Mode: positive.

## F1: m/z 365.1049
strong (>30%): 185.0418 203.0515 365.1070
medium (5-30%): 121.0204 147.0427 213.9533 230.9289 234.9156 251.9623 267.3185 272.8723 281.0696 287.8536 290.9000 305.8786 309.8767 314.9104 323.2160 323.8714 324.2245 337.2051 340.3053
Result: Tentative composition C12H22NaO11+. Much of the strong signal is not assigned to this ion. Eluted at 0.3 min.

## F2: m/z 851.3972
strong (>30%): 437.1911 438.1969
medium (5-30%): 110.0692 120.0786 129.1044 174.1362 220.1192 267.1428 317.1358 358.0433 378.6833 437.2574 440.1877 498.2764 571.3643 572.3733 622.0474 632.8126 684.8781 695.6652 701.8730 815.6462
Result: Tentative composition C48H60NaO12+. This ion alone may not settle the call. Estimated probability 0.70. Eluted at 7.8 min.
Peaks: 267.1428: C11H23O7+

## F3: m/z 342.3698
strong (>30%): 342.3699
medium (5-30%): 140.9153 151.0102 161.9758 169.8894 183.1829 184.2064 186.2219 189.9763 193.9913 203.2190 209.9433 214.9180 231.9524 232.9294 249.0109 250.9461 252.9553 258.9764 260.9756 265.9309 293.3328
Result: Tentative composition C22H48NO+. A better scan would help confirm this. Eluted at 7.9 min.

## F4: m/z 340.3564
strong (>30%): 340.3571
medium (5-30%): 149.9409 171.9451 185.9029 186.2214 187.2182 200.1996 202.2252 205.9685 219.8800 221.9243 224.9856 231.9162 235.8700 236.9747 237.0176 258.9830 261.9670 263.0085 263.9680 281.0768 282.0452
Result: Tentative composition C22H46NO+. Much of the strong signal is not assigned to this ion. Eluted at 8.3 min.

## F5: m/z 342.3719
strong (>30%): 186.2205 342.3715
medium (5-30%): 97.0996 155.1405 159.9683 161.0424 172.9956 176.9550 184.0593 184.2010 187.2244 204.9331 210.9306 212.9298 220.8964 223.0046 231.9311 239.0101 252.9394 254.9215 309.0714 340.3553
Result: Tentative composition C22H48NO+. Eluted at 8.7 min.

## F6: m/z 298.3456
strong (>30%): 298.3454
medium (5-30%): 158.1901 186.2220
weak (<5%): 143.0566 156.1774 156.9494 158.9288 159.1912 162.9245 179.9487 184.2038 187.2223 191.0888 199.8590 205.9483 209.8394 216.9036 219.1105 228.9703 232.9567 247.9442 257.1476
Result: Ion formula C20H44N+; adduct and structure open. Eluted at 9.3 min.

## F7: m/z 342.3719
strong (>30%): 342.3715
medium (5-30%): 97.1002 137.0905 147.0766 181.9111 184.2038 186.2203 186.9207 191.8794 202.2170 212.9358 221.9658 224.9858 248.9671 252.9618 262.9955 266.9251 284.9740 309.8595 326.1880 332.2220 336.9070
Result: Tentative composition C22H48NO+. Eluted at 9.4 min.

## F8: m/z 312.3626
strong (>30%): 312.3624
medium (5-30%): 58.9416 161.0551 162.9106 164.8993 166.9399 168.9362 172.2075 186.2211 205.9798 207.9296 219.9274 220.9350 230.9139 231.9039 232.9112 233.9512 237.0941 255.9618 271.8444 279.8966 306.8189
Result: Tentative composition C21H46N+. A better scan would help confirm this. Eluted at 9.8 min.

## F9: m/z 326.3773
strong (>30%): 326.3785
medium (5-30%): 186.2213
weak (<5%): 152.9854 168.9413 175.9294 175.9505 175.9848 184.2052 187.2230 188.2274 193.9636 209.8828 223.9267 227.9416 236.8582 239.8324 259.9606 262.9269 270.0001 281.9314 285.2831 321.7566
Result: [M]+ of C22H48N; a weak lead is Didecyl-dimethylammonium, CCCCCCCCCC[N+](C)(C)CCCCCCCCCC or something close to it. Class: Organonitrogen compounds. Estimated probability 0.56. Eluted at 10.6 min.
Structure candidates for C22H48N [M]+, most likely first: Didecyl-dimethylammonium, CCCCCCCCCC[N+](C)(C)CCCCCCCCCC, p=56%; something else, p=44%
Peaks: 184.2052: C12H26N+; 186.2213: C12H28N+; 326.3785: C22H48N+ (precursor)

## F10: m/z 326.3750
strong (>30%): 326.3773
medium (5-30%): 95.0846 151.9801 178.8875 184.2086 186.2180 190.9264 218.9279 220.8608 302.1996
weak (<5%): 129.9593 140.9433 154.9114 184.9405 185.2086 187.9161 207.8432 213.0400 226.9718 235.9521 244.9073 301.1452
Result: Tentative composition C22H48N+. A better scan would help confirm this. Eluted at 11.1 min.

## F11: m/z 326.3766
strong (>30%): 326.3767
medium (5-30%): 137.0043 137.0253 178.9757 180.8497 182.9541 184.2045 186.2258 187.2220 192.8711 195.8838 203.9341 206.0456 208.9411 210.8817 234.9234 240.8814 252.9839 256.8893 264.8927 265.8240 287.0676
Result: Tentative composition C22H48N+. Eluted at 11.7 min.

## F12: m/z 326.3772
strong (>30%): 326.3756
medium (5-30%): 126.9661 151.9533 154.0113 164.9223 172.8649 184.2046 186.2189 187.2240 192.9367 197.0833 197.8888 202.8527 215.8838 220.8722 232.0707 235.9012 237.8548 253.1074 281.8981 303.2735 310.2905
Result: Tentative composition C22H48N+. Eluted at 12.7 min.

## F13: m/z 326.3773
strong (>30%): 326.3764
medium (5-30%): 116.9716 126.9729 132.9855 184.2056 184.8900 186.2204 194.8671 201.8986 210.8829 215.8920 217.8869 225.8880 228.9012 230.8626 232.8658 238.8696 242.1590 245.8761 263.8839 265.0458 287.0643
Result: Tentative composition C22H48N+. Eluted at 13.8 min.

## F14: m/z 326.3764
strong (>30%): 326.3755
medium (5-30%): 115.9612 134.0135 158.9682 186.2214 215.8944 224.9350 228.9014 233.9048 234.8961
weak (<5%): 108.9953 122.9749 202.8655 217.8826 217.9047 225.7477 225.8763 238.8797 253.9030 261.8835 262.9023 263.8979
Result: Tentative composition C22H48N+. Eluted at 14.9 min.

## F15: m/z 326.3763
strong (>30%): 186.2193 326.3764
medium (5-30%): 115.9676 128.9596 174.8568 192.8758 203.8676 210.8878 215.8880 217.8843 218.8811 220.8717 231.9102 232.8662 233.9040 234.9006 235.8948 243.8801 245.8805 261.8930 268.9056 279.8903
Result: Tentative composition C22H48N+. Much of the strong signal is not assigned to this ion. Eluted at 15.4 min.

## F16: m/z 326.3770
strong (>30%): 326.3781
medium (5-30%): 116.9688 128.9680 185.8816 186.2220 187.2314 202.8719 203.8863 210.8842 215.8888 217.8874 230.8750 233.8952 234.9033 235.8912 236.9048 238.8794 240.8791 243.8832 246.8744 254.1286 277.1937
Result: Tentative composition C22H48N+. Eluted at 15.9 min.

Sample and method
Organism listed for the study: Mus musculus
Mass spectrometer: maXis
Preparation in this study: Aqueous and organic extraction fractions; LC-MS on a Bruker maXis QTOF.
Dataset: Mouse dataset
